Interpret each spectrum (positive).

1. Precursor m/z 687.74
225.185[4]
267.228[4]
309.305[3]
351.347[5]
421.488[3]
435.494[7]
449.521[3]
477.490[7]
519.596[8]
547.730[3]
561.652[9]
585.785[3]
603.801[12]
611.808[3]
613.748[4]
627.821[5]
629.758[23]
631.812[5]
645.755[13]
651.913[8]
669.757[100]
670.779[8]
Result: Reads as inorganic or metal-containing ion. RT = 4250 s

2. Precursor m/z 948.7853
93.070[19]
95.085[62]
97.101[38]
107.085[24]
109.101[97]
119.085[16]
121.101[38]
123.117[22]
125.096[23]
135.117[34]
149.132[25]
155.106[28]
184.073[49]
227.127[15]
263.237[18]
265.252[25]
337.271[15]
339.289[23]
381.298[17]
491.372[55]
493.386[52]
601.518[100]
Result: Fragments with one fitting formula: 155.106 C9H15O2+, 149.132 C11H17+, 135.117 C10H15+, 123.117 C9H15+, 121.101 C9H13+, 119.085 C9H11+, 109.101 C8H13+, 107.085 C8H11+, 97.101 C7H13+, 95.085 C7H11+, 93.070 C7H9+. RT = 4183 s

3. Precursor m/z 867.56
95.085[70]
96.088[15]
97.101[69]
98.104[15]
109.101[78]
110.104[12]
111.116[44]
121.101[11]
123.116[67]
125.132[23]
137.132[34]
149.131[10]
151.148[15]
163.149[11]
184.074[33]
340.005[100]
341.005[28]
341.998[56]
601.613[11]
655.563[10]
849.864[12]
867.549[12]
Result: Fragments with one fitting formula: 151.148 C11H19+, 149.131 C11H17+, 137.132 C10H17+, 125.132 C9H17+, 123.116 C9H15+, 121.101 C9H13+, 111.116 C8H15+, 109.101 C8H13+, 97.101 C7H13+, 95.085 C7H11+. RT = 4231 s

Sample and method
Organism: Homo sapiens
MS platform: LTQ Orbitrap Velos
Extract: MPLEx chloroform phase (lipids)
Treatment: mock infection
Material: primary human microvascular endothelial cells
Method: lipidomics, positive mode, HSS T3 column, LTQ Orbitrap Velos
Time: 24 h
Dataset: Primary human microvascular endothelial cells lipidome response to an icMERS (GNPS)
